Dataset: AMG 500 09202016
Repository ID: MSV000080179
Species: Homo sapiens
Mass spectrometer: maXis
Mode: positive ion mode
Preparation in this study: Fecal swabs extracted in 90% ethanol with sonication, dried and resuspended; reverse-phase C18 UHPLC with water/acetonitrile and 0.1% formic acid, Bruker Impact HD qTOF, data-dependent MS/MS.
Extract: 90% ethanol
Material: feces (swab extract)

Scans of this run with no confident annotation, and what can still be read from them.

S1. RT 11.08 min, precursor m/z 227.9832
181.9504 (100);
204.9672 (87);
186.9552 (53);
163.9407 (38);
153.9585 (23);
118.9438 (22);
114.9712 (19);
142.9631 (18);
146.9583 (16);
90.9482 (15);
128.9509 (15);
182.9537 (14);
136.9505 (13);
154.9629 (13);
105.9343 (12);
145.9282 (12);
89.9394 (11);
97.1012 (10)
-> Likely inorganic or metal-containing ion. Confidence 0.80.

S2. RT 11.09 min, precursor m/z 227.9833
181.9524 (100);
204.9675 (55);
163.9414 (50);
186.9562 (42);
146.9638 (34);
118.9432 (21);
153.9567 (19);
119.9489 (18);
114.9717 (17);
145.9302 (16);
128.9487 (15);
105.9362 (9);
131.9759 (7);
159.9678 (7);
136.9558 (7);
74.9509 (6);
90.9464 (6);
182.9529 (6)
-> Likely inorganic or metal-containing ion. Confidence 0.80.

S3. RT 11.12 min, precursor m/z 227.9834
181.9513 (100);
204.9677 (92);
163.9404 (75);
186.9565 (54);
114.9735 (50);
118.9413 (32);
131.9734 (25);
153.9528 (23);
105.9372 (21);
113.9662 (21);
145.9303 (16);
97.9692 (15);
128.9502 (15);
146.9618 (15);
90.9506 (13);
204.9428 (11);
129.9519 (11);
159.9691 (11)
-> Likely inorganic or metal-containing ion. Confidence 0.80.

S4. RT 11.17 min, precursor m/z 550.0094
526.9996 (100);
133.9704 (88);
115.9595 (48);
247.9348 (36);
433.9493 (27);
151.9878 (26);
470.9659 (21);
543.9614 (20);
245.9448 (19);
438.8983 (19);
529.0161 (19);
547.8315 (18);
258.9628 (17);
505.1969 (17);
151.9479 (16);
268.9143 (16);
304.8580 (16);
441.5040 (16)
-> Likely inorganic or metal-containing ion. Confidence 0.65.

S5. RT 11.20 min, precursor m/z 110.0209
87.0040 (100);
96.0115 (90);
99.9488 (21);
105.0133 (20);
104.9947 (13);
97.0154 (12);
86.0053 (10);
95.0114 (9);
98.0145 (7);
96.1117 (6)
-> Likely magnesium adduct ion: MgC2H4N3O+. A better scan would help confirm this. Confidence 0.90.

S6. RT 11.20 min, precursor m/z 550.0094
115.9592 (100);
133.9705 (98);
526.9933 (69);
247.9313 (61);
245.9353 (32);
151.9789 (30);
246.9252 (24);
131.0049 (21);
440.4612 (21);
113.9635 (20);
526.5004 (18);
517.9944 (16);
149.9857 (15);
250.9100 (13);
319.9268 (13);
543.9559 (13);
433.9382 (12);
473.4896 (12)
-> Likely inorganic or metal-containing ion. Confidence 0.65.

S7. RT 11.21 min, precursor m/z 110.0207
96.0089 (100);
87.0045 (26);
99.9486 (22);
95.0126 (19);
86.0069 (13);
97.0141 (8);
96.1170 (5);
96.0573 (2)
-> Likely magnesium adduct ion: MgC2H4N3O+. A better scan would help confirm this. Confidence 0.90.

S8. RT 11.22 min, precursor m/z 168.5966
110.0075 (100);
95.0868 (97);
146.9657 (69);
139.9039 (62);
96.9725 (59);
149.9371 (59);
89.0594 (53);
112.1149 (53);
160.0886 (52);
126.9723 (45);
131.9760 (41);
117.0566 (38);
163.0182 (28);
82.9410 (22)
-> Not annotated.

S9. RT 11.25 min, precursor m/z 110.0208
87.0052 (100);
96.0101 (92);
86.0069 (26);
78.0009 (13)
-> Likely magnesium adduct ion: MgC2H4N3O+. A better scan would help confirm this. Confidence 0.90.

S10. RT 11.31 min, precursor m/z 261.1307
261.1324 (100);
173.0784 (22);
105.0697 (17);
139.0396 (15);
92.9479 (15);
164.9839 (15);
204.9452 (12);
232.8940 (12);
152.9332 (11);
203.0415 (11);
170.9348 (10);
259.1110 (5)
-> Low-mass fragments fit 105.0697 C8H9+.

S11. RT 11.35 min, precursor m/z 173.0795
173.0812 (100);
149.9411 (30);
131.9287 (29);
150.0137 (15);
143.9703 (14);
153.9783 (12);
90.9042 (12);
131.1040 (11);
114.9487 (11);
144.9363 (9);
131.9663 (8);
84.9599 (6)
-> Likely inorganic or metal-containing ion. A better scan would help confirm this. Confidence 0.73.

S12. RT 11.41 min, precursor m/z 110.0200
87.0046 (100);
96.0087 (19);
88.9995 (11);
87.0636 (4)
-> Likely magnesium adduct ion: MgC2H4N3O+. A better scan would help confirm this. Confidence 0.90.

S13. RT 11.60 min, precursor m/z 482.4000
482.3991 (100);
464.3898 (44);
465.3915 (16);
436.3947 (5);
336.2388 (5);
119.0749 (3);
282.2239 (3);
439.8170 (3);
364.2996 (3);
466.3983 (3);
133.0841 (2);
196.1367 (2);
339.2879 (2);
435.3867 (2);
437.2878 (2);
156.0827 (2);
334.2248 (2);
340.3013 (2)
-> Neutral losses: H2O to 464.3898, CH2O2 to 436.3947.

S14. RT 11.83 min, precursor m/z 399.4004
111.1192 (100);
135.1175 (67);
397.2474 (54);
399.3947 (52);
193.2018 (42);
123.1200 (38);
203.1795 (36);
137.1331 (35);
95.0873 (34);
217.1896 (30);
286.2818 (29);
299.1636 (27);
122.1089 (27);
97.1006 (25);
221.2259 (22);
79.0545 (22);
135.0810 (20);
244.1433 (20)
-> Best ion formula, uncertain: C29H51+. A better scan would help confirm this.

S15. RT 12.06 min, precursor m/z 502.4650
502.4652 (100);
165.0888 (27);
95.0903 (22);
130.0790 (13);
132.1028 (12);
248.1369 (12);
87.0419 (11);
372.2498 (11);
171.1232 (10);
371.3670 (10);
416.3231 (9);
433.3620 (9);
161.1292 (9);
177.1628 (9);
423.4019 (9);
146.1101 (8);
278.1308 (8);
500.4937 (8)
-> Low-mass fragments fit 132.1028 C6H14NO2+.

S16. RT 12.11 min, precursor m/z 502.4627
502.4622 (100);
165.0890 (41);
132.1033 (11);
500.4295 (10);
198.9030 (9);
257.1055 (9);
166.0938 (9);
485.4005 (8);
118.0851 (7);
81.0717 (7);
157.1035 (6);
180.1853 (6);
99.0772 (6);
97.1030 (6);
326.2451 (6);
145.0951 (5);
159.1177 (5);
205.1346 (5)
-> Low-mass fragments fit 159.1177 C12H15+, 132.1033 C6H14NO2+.

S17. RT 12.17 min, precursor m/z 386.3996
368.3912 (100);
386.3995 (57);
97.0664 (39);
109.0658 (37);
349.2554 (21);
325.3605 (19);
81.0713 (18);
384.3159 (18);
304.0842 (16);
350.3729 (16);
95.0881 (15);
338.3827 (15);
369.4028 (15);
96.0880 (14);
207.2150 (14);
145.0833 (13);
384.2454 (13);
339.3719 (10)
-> Best ion formula, uncertain: C24H52NO2+.

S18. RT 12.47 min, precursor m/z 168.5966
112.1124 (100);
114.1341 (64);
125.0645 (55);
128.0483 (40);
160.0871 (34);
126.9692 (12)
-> Unassigned.

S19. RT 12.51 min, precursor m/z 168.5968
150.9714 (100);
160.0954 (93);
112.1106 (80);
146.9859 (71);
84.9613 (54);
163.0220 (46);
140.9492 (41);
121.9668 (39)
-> Likely inorganic or metal-containing ion. Confidence 0.65.

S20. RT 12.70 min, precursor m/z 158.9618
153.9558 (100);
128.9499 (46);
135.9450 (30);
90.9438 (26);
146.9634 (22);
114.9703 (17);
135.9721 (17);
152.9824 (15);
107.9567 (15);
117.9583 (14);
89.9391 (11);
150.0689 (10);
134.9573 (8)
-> Likely inorganic or metal-containing ion. Confidence 0.80.

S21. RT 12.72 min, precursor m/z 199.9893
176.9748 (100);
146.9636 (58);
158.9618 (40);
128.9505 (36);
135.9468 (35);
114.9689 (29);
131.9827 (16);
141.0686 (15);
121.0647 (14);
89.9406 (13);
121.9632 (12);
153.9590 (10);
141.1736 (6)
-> Likely inorganic or metal-containing ion. Confidence 0.80.

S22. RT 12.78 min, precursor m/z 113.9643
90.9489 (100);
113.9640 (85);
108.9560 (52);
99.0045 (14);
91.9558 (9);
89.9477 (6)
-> Likely inorganic or metal-containing ion. Confidence 0.80.

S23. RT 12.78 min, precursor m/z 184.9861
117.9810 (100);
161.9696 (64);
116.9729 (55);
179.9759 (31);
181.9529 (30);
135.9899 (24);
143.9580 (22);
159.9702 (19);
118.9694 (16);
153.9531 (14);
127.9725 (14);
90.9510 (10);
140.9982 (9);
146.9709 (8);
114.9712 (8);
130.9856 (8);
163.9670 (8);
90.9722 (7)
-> Likely inorganic or metal-containing ion. Confidence 0.80.

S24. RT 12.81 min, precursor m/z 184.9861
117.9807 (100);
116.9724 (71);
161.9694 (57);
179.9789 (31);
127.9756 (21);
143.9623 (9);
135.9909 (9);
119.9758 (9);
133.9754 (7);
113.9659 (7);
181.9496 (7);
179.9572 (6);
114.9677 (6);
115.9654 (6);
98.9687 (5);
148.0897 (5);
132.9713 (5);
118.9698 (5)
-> Likely inorganic or metal-containing ion. Confidence 0.80.

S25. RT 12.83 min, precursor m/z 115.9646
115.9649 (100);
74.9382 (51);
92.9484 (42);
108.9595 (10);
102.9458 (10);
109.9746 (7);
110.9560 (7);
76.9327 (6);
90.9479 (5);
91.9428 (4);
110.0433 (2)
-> Likely inorganic or metal-containing ion. Confidence 0.80.
